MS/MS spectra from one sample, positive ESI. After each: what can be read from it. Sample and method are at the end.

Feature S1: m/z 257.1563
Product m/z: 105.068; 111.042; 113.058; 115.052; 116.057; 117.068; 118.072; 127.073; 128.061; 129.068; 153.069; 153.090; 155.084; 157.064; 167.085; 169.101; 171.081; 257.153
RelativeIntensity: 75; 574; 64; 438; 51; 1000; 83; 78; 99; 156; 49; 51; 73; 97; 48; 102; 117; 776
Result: Ranked ion formulas (unconfirmed): C14H25O2S+ (77% of fragment height). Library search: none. Eluted at 8.3 min.

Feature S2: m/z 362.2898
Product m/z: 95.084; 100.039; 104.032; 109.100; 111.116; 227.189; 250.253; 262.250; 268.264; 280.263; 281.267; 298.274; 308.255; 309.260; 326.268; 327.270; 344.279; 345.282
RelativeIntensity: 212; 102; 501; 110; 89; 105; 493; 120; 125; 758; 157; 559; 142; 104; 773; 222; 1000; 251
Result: Losses from the precursor: H2O to 344.279, 2 H2O to 326.268, 3 H2O to 308.255, CH2O2 + H2O to 298.274. Ranked ion formulas (unconfirmed): C19H40NO5+ (94% of fragment height). The first would be C19H39NO5 as [M+H]+. Under C19H40NO5+: assigned ions: 344.279 C19H38NO4+, 326.268 C19H36NO3+, 308.255 C19H34NO2+, 298.274 C18H36NO2+, 280.263 C18H34NO+, 268.264 C17H34NO+, 262.250 C18H32N+, 250.253 C17H32N+, 111.116 C8H15+, 109.100 C8H13+, 104.032 C3H6NO3+, 100.039 C4H6NO2+, 95.084 C7H11+. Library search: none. Eluted at 7.6 min.

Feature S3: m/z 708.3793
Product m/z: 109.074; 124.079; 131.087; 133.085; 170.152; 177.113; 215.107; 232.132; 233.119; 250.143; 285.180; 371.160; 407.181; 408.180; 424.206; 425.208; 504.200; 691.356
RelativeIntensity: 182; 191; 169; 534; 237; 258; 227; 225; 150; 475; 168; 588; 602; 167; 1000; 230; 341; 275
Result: Ranked ion formulas (unconfirmed): C39H54N3O9+ (92% of fragment height). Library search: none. Eluted at 8.4 min.

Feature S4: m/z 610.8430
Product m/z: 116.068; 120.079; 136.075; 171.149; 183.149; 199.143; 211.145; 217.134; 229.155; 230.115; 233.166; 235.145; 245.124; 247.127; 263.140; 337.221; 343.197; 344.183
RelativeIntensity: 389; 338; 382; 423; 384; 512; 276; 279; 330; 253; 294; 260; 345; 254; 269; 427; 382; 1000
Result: Low-mass fragments fit 116.068 C5H10NO2+. No formula scored well. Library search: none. Eluted at 6.4 min.

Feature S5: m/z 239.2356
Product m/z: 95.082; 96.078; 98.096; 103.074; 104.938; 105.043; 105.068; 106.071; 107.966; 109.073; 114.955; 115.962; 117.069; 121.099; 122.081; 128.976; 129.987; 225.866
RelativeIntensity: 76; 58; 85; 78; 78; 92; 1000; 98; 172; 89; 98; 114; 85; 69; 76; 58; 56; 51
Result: Tentative composition C16H31O+. This ion alone may not settle the call. Some main peaks are unassigned, so the spectrum may be mixed. Eluted at 13.3 min.

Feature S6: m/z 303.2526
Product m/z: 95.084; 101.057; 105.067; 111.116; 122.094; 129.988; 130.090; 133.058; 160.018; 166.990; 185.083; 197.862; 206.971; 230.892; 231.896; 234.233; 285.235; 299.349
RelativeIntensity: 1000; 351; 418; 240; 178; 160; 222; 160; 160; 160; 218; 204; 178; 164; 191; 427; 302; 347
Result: Tentative composition C17H35O4+. A better scan would help confirm this. Some main peaks are unassigned, so the spectrum may be mixed. Eluted at 11.4 min.

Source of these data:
Species: Photorhabdus
Acquired on: impact
Preparation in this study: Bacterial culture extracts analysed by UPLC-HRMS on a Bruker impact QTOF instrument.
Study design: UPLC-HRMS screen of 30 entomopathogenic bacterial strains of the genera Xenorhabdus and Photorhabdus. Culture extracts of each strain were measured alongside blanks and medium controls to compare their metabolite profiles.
Study: Xenorhabdus Photorhabdus GoetheUni
MassIVE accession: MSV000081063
